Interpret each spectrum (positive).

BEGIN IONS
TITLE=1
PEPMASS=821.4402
120.0815 16 C8H10N+
169.1317 33
197.1285 26 C10H17N2O2+
213.1196 22
215.1385 65 C10H19N2O3+
217.1446 17
226.1640 16
227.1007 22
229.1536 57 C11H21N2O3+
230.1546 23
272.1592 33
310.2098 23
338.1391 31
360.1928 16
367.2359 24
385.2450 45
409.2079 55
428.2057 17
437.2036 90
438.2097 17
440.2592 24
484.2807 17 C27H38N3O5+
523.2931 22
530.2935 23
531.2921 17
550.2896 100
551.2903 30
552.2748 57
568.2452 19 C26H38N3O11+
581.3645 40
607.3055 55
609.3093 19
645.3181 24
704.3738 17
818.4316 16
821.4440 17 C38H61N8O12+ precursor
END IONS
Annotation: Ion C38H61N8O12+, likely [M+H]+ of C38H60N8O12; structure open. A better scan would help confirm this. Retention time: 4.0 min.
Possible structures for C38H60N8O12 [M+H]+ (probability): CC(C)CC(NC(=O)C(NC(=O)C1CCCN1C(=O)C(CCC(=O)O)NC(=O)C1CCC(=O)N1)C(C)C)C(=O)NCC(=O)N1CCCC1C(=O)NC(C(=O)O)C(C)C (in silico), p=0.16; not listed, p=0.84

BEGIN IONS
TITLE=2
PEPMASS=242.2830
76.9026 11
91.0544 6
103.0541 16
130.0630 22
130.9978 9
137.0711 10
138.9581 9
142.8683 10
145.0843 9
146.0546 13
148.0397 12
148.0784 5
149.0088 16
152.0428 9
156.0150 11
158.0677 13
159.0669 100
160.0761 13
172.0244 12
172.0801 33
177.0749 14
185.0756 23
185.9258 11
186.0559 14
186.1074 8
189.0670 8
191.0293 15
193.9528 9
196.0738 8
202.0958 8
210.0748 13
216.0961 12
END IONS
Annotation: The ion is C16H36N+. A better scan would help confirm this. Some main peaks are unassigned, so the spectrum may be mixed. Retention time: 6.0 min.

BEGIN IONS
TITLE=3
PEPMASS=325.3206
56.9705 7
81.0704 8 C6H9+
83.0854 18 C6H11+
93.0732 15
95.0855 10 C7H11+
97.0642 11 C6H9O+
97.1023 20
98.0577 8
99.0612 9
101.0278 7
111.1181 8
118.0403 8
120.0466 9
121.1021 13 C9H13+
122.0984 8
127.0909 12
129.8601 8
135.1151 9 C10H15+
146.0286 17
149.1323 8 C11H17+
157.0594 9
163.0310 10
167.1264 7
168.1354 9
173.0530 10
184.0329 8
190.0351 21
197.0658 8
227.1305 8
231.2173 10
238.2191 8
266.2484 7 C17H32NO+
307.2837 9
308.2926 100 C20H38NO+
309.2970 22
310.3311 8
END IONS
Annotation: Ion C20H41N2O+, likely [M+H]+ of C20H40N2O; structure open. Retention time: 6.2 min.

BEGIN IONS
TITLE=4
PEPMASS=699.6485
101.0938 7
105.0617 8
151.0053 5
168.0609 8
169.1321 6 C9H17N2O+
170.1237 6
202.0054 6
225.1309 7 C8H18N4NaO2+
278.9260 7
290.1016 6
296.7726 6
322.3062 7 C19H41NNaO+
331.9963 6
339.3454 8 C20H43N4+
340.3392 5
359.3006 8 C21H40N2NaO+
360.2219 9
361.3164 100 C21H42N2NaO+
361.3813 6
362.3217 42
362.9039 7
363.2865 6
363.3202 11 C22H44NaO2+
363.3304 5 C21H44N2NaO+
366.3279 5
414.2785 6
461.2497 5
476.8867 6
522.2723 6
524.4872 6 C33H63N3Na+
549.9333 5
581.2470 6
587.7738 7
663.4064 5
680.0014 7
685.1484 6
END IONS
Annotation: Ion formula probably C42H84N4NaO2+. Another ion of the same compound would help confirm this. Retention time: 6.6 min.

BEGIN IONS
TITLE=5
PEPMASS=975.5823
167.9857 11
318.1859 10
325.2745 10 C20H37O3+
331.1593 10 C12H27O10+
332.2480 12
371.2671 11
383.9800 16
407.2430 8 C23H35O6+
430.3029 8
446.1704 10
453.4771 9
488.2000 9
494.3467 9
496.3244 8
497.3302 10 C24H49O10+
498.2516 12
499.2840 100
500.2840 44
500.3939 10
501.2737 9
535.2487 9
551.1075 9
605.1288 9
634.2649 9
644.1763 8
645.2111 8
664.1783 8
704.1553 11
724.3812 9
778.5350 9
802.3945 8
872.8531 8
887.5683 13
903.0396 10
921.2796 9
934.9789 8
END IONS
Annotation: Ion C48H88NaO18+, likely [2M+Na]+ of C24H44O9; structure open. Another ion of the same compound would help confirm this. Retention time: 6.7 min.

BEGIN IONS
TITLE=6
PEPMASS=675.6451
84.0813 3
84.9256 4
100.0828 4
160.0506 3
168.0115 4
181.1263 4
237.2227 4
265.2524 4
269.3019 4
272.3116 4
290.8328 4
298.2052 3
299.7038 4
301.1682 4
322.3039 7
327.3330 8
334.3101 5 C22H40NO+
339.3351 14 C21H43N2O+
340.3376 5
347.3005 6 C20H40N2NaO+
348.3101 4
349.3183 100
349.4015 4
350.2344 4
350.3206 38
350.3977 5
351.2484 3
351.3284 6
353.3521 5 C22H45N2O+
355.1288 3
361.3218 3
367.1722 4
417.0945 5
444.0817 4
454.0276 4
495.9657 4
END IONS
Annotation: Ion formula probably C40H84N4NaO2+. Another ion of the same compound would help confirm this. Retention time: 6.7 min.

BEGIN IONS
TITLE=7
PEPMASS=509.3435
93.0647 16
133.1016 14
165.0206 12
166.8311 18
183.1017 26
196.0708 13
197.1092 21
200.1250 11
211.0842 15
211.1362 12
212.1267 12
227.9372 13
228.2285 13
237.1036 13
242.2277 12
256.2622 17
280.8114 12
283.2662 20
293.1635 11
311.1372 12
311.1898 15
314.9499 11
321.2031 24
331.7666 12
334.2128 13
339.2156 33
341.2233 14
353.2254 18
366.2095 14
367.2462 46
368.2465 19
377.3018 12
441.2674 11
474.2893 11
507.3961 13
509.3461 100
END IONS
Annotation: Mass differences fit C5H8O4 to 377.3018. By mass alone: 133.1016 C10H13+. Retention time: 9.0 min.

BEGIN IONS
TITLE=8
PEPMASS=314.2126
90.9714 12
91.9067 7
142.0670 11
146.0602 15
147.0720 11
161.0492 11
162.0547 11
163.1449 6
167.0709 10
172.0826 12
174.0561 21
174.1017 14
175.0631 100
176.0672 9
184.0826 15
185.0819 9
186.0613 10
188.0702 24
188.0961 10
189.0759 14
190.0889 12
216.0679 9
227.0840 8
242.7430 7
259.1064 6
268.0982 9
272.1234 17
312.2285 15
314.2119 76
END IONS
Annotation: Ion C20H28NO2+, likely [M+H]+ of C20H27NO2; structure open. Retention time: 11.9 min.

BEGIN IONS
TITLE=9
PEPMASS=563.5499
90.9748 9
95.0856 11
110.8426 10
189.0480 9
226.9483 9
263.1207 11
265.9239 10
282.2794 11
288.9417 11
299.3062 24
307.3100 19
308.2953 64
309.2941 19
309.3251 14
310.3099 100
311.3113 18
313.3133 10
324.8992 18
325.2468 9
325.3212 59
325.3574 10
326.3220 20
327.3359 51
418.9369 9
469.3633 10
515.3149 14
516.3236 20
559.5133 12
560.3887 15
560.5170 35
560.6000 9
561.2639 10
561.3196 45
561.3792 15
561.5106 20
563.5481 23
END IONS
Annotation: By mass alone: 95.0856 C7H11+. Candidate ion formulas, none certain: C36H71N2O2+ (score 0.23, explains 48%). Retention time: 12.0 min.

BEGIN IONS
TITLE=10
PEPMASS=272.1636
109.9986 7
118.0664 11
119.0795 10
130.0576 9
132.0466 8
133.0513 9
133.0789 7
138.0738 9
146.0612 25
147.0668 15
148.0930 9
158.0603 7 C10H8NO+
159.0639 16
159.0942 7
160.0738 8 C10H10NO+
172.0734 15
173.0743 8
175.0621 100
176.0706 6 C10H10NO2+
176.0950 8
184.0737 9 C12H10NO+
185.0838 11
186.0565 31
187.0661 8
188.0703 33 C11H10NO2+
189.1163 9
190.0744 7
198.0907 8 C13H12NO+
200.0719 8
200.1065 9 C13H14NO+
201.0883 7
202.0876 17
212.2328 9
216.1810 8
231.0183 8
253.1559 7
END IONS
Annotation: Ion C17H22NO2+, likely [M+H]+ of C17H21NO2; structure open. Retention time: 12.4 min.

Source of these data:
Species named by the depositors: Homo sapiens
Mass spectrometer: maXis
Preparation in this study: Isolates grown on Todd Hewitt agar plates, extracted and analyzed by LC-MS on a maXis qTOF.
Medium: Todd Hewitt agar
Material: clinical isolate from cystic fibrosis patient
Title: CF Strains Todd Hewitt Agar
